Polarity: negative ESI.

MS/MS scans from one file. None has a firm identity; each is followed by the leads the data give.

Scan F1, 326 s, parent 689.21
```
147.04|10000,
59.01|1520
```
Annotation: Ion formula C33H37O16-; adduct and structure open.

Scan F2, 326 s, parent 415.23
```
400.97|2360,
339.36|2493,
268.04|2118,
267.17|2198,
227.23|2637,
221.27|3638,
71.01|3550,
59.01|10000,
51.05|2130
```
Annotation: Ion formula C21H35O8-; adduct and structure open. A better scan would help confirm this.

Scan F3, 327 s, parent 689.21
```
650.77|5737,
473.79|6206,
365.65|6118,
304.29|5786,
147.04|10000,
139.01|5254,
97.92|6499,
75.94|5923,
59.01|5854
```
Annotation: Ion formula C33H37O16-; adduct and structure open. A better scan would help confirm this.

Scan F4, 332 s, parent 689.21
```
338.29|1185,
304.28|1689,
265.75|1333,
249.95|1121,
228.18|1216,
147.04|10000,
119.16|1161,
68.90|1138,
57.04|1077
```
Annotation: Ion formula C33H37O16-; adduct and structure open. A better scan would help confirm this. Estimated probability 0.90.

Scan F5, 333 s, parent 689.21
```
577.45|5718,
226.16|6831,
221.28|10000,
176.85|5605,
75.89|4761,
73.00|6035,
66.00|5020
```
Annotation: Ion formula C33H37O16-; adduct and structure open. A better scan would help confirm this.

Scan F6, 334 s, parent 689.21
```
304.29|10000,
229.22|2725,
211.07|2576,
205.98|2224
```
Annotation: Ion formula C33H37O16-; adduct and structure open. A better scan would help confirm this.

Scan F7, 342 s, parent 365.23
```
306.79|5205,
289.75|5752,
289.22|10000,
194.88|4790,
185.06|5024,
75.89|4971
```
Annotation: Best ion formula, uncertain: C21H33O5-.

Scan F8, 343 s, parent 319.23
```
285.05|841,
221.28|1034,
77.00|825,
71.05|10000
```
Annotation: Best ion formula, uncertain: C20H31O3-. May be an in-source fragment.

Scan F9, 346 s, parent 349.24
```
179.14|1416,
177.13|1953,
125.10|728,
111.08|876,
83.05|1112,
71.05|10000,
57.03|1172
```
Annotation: Ion formula C21H33O4-; adduct and structure open. A better scan would help confirm this.

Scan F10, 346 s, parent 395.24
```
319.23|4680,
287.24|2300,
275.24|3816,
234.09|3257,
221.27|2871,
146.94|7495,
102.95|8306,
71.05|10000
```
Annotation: Best ion formula, uncertain: C22H35O6-.

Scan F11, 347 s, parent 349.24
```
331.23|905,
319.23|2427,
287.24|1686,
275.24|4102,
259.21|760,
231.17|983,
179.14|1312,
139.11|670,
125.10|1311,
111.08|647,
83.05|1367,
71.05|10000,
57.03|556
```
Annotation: Ion C21H33O4-, likely [M-H]- of C21H34O4; structure open.

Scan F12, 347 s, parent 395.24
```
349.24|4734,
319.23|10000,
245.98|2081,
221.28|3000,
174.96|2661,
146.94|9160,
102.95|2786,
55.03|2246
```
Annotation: Ion formula C22H35O6-; adduct and structure open.

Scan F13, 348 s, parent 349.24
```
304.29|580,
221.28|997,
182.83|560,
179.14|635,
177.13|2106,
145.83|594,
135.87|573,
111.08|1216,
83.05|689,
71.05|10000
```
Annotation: Ion formula C21H33O4-; adduct and structure open. A better scan would help confirm this.

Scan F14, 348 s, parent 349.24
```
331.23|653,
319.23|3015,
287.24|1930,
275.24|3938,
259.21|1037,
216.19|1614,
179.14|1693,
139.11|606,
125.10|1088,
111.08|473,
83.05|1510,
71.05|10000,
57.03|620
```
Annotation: Ion C21H33O4-, likely [M-H]- of C21H34O4; structure open.

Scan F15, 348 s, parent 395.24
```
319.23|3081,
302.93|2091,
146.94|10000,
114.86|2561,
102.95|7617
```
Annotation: Best ion formula, uncertain: C22H35O6-.

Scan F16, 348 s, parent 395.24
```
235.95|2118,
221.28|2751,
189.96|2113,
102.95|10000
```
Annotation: Best ion formula, uncertain: C22H35O6-.

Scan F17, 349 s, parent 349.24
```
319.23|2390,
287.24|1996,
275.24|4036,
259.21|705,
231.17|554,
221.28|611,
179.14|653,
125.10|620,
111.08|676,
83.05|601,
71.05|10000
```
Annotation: Ion C21H33O4-, likely [M-H]- of C21H34O4; structure open.

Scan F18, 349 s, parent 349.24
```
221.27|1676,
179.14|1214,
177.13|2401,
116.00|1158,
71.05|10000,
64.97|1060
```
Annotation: Ion formula C21H33O4-; adduct and structure open. A better scan would help confirm this.

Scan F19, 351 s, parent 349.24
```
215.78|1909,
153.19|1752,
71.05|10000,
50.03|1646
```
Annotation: Ion formula C21H33O4-; adduct and structure open. A better scan would help confirm this.

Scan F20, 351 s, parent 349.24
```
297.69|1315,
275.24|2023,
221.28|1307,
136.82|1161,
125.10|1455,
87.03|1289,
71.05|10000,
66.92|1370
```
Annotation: Best ion formula, uncertain: C21H33O4-.

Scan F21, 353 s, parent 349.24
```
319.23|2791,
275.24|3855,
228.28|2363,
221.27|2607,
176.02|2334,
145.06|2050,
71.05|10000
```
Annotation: Best ion formula, uncertain: C21H33O4-.

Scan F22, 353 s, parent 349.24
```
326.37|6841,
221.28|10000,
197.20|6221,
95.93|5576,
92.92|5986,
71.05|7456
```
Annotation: Ion formula C21H33O4-; adduct and structure open. A better scan would help confirm this.
